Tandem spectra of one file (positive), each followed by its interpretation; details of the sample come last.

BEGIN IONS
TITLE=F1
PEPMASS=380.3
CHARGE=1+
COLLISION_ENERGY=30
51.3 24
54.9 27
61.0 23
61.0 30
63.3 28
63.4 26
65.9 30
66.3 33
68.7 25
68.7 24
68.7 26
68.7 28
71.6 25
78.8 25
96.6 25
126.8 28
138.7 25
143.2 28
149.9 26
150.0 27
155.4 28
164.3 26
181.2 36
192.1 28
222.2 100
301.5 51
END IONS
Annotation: Composition C20H46NO5+; not identified further. This scan alone may not settle the call. RT = 1044 s

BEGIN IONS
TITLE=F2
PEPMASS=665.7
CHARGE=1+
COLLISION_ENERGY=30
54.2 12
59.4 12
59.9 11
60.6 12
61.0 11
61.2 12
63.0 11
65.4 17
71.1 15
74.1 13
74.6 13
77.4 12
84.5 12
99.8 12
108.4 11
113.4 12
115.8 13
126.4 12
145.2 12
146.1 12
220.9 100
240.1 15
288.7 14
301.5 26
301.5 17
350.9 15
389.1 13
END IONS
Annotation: Best ion formula, uncertain: C42H85N2O3+. This scan alone may not settle the call. RT = 1040 s

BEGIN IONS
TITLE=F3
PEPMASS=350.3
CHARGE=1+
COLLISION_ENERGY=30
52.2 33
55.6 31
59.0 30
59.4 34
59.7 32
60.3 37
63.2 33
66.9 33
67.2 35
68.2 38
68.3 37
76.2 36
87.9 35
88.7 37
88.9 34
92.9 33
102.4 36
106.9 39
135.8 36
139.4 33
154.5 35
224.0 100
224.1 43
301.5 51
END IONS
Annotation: Composition C19H44NO4+; not identified further. This scan alone may not settle the call. RT = 1020 s

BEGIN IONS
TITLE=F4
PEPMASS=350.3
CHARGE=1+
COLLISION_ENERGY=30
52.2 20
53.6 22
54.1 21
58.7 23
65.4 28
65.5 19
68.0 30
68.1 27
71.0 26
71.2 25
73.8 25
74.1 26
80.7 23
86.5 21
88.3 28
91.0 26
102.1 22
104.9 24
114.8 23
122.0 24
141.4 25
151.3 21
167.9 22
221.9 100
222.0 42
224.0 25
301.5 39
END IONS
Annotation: Composition C19H44NO4+; not identified further. This scan alone may not settle the call. RT = 1042 s

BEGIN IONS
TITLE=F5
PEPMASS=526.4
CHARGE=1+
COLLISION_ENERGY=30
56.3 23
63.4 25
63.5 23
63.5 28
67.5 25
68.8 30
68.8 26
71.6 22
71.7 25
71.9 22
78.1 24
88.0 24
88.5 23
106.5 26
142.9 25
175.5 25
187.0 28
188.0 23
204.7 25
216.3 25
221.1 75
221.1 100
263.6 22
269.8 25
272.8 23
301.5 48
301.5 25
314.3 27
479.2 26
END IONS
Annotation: Composition C27H60NO8+; not identified further. This scan alone may not settle the call. RT = 1038 s

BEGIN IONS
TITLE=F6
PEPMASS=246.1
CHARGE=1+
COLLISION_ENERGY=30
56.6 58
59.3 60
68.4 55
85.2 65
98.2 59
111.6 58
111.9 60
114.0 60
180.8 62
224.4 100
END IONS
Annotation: Likely calcium adduct ion: CaC9H20NO4+. This scan alone may not settle the call. RT = 1048 s

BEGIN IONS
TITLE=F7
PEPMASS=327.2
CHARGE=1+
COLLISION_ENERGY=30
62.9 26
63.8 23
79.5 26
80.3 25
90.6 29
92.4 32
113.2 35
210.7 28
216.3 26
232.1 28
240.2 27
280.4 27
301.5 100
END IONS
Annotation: Best ion formula, uncertain: C17H36NaO4+. Another ion of the same compound would help confirm this. RT = 1050 s

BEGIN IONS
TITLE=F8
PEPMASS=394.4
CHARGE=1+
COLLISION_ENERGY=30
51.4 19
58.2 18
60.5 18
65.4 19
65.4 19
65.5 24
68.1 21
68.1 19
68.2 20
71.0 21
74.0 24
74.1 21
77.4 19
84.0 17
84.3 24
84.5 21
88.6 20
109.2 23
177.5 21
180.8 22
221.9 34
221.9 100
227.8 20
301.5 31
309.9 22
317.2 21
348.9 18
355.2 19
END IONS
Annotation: Composition C21H48NO5+; not identified further. This scan alone may not settle the call. RT = 1045 s

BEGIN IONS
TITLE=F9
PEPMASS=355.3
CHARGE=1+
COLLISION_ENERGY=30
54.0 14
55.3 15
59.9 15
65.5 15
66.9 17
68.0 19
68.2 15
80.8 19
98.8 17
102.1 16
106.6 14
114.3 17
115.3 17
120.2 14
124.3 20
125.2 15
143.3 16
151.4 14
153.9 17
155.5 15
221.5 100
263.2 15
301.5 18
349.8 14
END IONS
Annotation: Composition C19H40NaO4+; not identified further. Another ion of the same compound would help confirm this. RT = 1035 s

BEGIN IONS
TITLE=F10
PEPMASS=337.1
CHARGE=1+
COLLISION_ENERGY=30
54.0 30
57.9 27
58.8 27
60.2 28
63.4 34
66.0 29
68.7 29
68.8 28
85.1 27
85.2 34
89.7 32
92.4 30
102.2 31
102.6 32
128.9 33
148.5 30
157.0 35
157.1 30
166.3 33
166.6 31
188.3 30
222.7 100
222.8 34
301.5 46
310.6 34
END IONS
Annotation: Best ion formula, uncertain: C18H18NaO5+. Another ion of the same compound would help confirm this. RT = 1037 s

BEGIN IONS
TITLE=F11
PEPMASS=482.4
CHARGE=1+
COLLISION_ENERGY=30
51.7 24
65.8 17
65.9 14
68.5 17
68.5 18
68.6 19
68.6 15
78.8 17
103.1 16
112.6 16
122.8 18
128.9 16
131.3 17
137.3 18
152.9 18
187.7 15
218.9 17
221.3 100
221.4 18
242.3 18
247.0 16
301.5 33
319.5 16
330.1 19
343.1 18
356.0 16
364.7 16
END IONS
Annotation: Composition C25H56NO7+; not identified further. This scan alone may not settle the call. RT = 1036 s

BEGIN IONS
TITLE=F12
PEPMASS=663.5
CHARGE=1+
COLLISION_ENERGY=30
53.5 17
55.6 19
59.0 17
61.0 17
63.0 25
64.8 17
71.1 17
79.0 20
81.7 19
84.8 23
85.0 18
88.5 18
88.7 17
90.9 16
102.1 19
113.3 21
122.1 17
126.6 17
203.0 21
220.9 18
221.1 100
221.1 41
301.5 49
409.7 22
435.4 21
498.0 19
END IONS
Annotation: Best ion formula, uncertain: C42H64O4P+. This scan alone may not settle the call. RT = 1049 s

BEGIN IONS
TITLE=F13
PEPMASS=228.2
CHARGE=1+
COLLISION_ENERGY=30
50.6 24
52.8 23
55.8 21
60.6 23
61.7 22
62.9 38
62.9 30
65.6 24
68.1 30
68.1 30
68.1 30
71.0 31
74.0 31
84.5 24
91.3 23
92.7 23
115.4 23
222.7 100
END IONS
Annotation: Composition C13H26NO2+; not identified further. This scan alone may not settle the call. RT = 1042 s

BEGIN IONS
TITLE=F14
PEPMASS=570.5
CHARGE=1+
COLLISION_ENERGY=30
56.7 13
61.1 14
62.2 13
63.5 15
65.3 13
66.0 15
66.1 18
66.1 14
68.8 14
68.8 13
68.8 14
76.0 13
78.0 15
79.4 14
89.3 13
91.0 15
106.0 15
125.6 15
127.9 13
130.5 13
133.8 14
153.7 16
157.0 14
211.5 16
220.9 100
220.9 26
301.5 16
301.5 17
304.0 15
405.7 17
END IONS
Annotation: Composition C29H64NO9+; not identified further. This scan alone may not settle the call. RT = 1046 s

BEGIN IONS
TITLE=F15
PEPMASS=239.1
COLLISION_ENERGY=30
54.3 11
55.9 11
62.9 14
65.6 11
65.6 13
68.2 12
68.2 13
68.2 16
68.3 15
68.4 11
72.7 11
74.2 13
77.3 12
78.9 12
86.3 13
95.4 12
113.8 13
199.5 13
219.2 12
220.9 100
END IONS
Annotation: Composition C10H23O6+; not identified further. This scan alone may not settle the call. The spectrum may be mixed. RT = 1043 s

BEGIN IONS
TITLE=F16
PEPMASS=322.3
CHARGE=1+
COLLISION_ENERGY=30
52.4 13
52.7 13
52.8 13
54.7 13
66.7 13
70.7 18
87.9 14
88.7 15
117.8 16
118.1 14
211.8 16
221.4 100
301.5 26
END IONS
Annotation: Reads as siloxane background ion. This scan alone may not settle the call. RT = 1036 s

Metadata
MS platform: Thermo Q Exactive HF-X Orbitrap
Sample: method: reversed phase C30, polarity switching; run type: pooled QC; chromatography: Reversed phase; Thermo Accucore C30 (150 x 2.1 mm, 2.6 µm); sec fraction: QC Pool; material: Blood (plasma); sample source: Plasma VLDL Fraction
Data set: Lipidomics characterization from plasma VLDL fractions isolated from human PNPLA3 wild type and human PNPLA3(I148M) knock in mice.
